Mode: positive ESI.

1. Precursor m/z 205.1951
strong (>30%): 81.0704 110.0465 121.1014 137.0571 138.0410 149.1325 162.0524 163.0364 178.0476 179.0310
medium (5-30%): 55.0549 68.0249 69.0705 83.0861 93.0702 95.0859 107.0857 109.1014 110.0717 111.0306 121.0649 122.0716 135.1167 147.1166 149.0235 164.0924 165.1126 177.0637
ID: Fragments with one fitting formula: 149.1325 C11H17+, 147.1166 C11H15+, 109.1014 C8H13+, 107.0857 C8H11+, 95.0859 C7H11+, 93.0702 C7H9+, 83.0861 C6H11+, 81.0704 C6H9+. tR 0.8 min.

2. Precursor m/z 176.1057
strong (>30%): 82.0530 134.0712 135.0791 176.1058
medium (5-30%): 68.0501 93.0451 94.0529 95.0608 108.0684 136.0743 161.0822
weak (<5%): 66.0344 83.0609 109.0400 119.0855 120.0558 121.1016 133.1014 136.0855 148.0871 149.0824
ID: Fragments with one fitting formula: 161.0822 C8H9N4+, 134.0712 C7H8N3+. tR 0.8 min.

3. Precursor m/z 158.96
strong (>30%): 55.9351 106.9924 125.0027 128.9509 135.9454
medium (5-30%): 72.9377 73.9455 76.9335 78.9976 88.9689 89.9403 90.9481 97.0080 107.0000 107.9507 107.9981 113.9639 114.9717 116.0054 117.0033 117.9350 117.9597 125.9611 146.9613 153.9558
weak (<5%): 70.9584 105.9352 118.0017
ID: Likely inorganic or metal-containing ion. tR 0.9 min.

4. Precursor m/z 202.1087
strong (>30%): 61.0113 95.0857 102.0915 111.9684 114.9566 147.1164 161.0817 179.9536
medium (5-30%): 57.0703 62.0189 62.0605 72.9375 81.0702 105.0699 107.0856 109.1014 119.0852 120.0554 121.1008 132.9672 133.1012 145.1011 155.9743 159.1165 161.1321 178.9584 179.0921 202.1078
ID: Fragments with one fitting formula: 145.1011 C11H13+, 120.0554 C6H6N3+, 107.0856 C8H11+, 102.0915 C5H12NO+, 95.0857 C7H11+, 81.0702 C6H9+, 62.0605 C2H8NO+, 57.0703 C4H9+. tR 0.8 min.

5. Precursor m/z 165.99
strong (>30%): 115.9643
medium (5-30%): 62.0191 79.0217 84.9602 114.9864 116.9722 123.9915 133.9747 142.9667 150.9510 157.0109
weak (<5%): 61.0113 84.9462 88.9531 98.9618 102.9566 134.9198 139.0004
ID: Likely inorganic or metal-containing ion. tR 0.8 min.

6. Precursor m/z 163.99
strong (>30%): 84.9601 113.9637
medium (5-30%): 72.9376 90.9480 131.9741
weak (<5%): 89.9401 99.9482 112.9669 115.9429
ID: Likely inorganic or metal-containing ion. tR 0.8 min.

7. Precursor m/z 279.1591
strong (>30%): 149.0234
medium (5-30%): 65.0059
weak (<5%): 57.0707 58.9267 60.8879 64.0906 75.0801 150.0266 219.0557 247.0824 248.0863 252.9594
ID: Unknown. tR 0.7 min.

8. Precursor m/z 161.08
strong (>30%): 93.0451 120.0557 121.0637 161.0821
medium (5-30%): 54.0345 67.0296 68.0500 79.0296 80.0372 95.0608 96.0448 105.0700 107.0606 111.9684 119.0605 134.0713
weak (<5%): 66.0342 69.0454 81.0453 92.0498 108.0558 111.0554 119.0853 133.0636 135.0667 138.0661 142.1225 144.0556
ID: Fragments with one fitting formula: 108.0558 C5H6N3+, 107.0606 C6H7N2+, 96.0448 C5H6NO+, 95.0608 C5H7N2+, 93.0451 C5H5N2+, 92.0498 C6H6N+, 79.0296 C4H3N2+, 68.0500 C4H6N+, 67.0296 C3H3N2+. tR 0.8 min.

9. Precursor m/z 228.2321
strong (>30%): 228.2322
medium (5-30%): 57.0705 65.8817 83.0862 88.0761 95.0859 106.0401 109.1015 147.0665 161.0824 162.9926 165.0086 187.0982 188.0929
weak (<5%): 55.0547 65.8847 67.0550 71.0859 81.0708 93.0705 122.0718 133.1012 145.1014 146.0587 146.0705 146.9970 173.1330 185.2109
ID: Fragments with one fitting formula: 88.0761 C4H10NO+, 71.0859 C5H11+, 55.0547 C4H7+. tR 0.8 min.

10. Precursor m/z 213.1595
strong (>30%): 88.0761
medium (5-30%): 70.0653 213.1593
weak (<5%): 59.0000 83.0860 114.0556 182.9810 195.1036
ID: Fragments with one fitting formula: 88.0761 C4H10NO+, 70.0653 C4H8N+. tR 0.2 min.

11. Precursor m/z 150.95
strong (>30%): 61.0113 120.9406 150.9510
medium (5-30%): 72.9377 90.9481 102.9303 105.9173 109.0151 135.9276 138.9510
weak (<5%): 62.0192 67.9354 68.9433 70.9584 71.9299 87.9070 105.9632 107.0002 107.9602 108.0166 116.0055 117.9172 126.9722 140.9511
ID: Likely inorganic or metal-containing ion. tR 0.9 min.

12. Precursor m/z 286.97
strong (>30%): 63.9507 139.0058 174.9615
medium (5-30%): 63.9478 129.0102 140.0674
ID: Likely inorganic or metal-containing ion. tR 0.4 min.

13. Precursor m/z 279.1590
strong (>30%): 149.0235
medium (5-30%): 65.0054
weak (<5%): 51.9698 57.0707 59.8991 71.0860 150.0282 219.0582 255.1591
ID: Unassigned. tR 0.3 min.

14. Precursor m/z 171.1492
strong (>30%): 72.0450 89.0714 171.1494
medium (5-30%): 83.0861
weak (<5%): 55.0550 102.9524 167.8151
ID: Fragments with one fitting formula: 89.0714 C3H9N2O+, 83.0861 C6H11+. tR 0.1 min.

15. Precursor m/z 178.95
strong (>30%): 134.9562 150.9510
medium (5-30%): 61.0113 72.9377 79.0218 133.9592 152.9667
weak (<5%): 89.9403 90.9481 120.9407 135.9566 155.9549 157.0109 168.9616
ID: Likely inorganic or metal-containing ion. tR 0.8 min.

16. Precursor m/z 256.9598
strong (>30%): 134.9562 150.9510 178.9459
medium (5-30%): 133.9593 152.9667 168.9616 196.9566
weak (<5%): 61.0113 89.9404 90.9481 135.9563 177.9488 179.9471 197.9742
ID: Likely inorganic or metal-containing ion. tR 0.8 min.

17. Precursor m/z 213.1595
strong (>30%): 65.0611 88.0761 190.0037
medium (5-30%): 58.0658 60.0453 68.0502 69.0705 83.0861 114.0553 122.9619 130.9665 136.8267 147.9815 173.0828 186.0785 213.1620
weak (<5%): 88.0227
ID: Fragments with one fitting formula: 114.0553 C5H8NO2+, 88.0761 C4H10NO+, 83.0861 C6H11+. tR 0.8 min.

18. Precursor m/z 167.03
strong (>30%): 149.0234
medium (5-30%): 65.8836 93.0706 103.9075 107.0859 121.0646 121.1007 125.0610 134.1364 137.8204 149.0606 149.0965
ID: Unassigned. tR 0.6 min.

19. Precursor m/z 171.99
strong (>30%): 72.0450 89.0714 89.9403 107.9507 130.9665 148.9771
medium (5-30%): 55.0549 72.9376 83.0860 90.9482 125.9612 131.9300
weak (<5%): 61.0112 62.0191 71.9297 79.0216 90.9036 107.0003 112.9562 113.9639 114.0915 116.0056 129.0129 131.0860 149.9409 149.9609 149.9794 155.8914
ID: Likely inorganic or metal-containing ion. tR 0.9 min.

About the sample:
Sample origin: Euphorbiaceae
Mass spectrometer: Q-Exactive Plus
Preparation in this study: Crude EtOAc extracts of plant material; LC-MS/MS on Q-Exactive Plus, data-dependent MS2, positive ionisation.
Method: Q-Exactive Plus, ddMS2, positive mode
Material: plant crude extract
Extract: ethyl acetate
Setting: New Caledonia
Project: New Caledonian Euphorbiaceae part2
Repository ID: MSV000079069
